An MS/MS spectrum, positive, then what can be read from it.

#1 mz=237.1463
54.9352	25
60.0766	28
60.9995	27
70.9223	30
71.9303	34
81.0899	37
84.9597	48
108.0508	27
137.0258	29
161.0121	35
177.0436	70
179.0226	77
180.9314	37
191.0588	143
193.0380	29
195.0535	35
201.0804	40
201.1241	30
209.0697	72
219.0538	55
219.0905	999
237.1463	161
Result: The ion is C12H22NaO3+. Another ion of the same compound would help confirm this. Retention time: 6.2 min.

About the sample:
MS platform: Q Exactive HF
Run type: blank
Method: positive mode LC-MS/MS, Q Exactive HF
Title: DOM Interlab-LCMS 2021 - Lab24
Accession: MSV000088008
